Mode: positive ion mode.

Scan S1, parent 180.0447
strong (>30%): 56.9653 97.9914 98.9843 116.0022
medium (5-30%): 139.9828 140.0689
Likely calcium adduct ion: CaC6H10N3O+. Eluted at 2.2 min.

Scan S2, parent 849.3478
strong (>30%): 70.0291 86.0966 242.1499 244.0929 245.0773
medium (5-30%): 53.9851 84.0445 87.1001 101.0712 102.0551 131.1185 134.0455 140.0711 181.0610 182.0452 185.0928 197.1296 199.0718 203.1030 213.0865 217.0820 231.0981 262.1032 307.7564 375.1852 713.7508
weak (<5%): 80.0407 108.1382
C33H53N8O18+; most likely C33H52N8O18 as [M+H]+. No structure assigned. Eluted at 2.5 min.
Annotated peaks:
  262.1032: C9H16N3O6+
  245.0773: C9H13N2O6+
  244.0929: C9H14N3O5+
  242.1499: C11H20N3O3+
  231.0981: C9H15N2O5+
  217.0820: C8H13N2O5+
  213.0865: C9H13N2O4+
  203.1030: C8H15N2O4+
  199.0718: C8H11N2O4+
  197.1296: C10H17N2O2+
  185.0928: C8H13N2O3+
  182.0452: C8H8NO4+
  181.0610: C8H9N2O3+
  140.0711: C7H10NO2+
  131.1185: C6H15N2O+
  102.0551: C4H8NO2+
  101.0712: C4H9N2O+
  86.0966: C5H12N+
  84.0445: C4H6NO+
  70.0291: C3H4NO+

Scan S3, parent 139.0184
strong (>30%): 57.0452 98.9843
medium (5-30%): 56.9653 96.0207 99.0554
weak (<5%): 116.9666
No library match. No formula scored well. Fragments with one fitting formula: 57.0452 C2H5N2+. Eluted at 2.4 min.

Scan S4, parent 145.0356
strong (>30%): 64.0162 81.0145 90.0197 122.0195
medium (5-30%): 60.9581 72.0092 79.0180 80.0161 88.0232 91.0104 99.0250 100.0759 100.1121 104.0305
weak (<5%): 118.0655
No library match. No formula scored well. Fragments with one fitting formula: 79.0180 C5H3O+. Eluted at 2.1 min.

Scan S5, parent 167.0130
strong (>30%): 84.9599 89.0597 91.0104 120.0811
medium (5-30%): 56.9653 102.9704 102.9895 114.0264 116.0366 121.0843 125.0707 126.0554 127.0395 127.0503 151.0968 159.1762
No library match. No formula scored well. Eluted at 2.3 min.

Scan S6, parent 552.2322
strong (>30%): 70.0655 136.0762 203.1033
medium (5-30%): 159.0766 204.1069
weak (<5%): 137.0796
Tentatively CC(NC(=O)C(N)CC(=O)O)C(=O)NC(Cc1ccc(O)cc1)C(=O)N1CCCC1C(=O)NC(CO)C(=O)O or a related isomer (C24H33N5O10, [M+H]+). Eluted at 2.4 min.
Annotated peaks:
  203.1033: C8H15N2O4+
  159.0766: C6H11N2O3+
  136.0762: C8H10NO+
  70.0655: C4H8N+
Structure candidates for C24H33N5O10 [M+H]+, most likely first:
  CC(NC(=O)C(N)CC(=O)O)C(=O)NC(Cc1ccc(O)cc1)C(=O)N1CCCC1C(=O)NC(CO)C(=O)O: 0.24
  NCC(=O)NC(CCC(=O)O)C(=O)NC(Cc1ccc(O)cc1)C(=O)N1CCCC1C(=O)NC(CO)C(=O)O (in silico): 0.03
  none of these: 0.73

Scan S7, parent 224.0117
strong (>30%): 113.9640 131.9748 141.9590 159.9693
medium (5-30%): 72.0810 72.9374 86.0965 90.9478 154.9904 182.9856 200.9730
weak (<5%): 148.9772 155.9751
Likely inorganic or metal-containing ion. Eluted at 2.4 min.

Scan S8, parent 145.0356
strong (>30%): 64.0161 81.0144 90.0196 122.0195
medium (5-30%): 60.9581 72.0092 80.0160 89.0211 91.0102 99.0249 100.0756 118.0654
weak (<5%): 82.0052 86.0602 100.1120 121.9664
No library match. No formula scored well. Eluted at 1.9 min.

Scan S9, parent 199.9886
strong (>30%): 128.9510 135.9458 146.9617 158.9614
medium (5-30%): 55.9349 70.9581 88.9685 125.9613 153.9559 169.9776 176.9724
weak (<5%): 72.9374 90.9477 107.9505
Likely inorganic or metal-containing ion. Eluted at 2.1 min.

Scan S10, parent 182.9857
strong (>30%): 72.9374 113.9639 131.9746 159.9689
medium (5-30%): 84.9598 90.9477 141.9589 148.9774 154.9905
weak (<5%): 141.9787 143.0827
Likely inorganic or metal-containing ion. Eluted at 1.9 min.

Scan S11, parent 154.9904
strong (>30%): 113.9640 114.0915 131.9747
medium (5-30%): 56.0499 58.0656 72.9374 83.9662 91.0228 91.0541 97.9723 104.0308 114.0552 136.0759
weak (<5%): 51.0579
Likely iron adduct ion: FeC4H7N2O+. Eluted at 2.1 min.

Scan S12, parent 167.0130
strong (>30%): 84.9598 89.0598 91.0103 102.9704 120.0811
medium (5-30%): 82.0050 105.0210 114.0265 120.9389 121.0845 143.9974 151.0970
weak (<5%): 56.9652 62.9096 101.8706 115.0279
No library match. No formula scored well. Eluted at 1.9 min.

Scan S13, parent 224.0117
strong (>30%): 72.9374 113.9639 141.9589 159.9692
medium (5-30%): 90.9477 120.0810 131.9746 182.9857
Likely inorganic or metal-containing ion. Eluted at 1.9 min.

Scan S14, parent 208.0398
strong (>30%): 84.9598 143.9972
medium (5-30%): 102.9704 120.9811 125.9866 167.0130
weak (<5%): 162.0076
Likely calcium adduct ion: CaC7H10N3O2+. Eluted at 2.2 min.

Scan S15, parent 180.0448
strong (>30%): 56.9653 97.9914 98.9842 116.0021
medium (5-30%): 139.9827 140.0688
Likely calcium adduct ion: CaC6H10N3O+. Eluted at 2.0 min.

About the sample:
Organism: Staphylococcus aureus
MS platform: Q Exactive
Preparation in this study: Culture supernatants sampled every 30 min up to 210 min; reverse phase C18 LC-MS/MS, positive electrospray, Q Exactive.
Medium: cation-adjusted Mueller-Hinton broth
Method: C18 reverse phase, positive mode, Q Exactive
Material: culture supernatant
Time: 090 min
Data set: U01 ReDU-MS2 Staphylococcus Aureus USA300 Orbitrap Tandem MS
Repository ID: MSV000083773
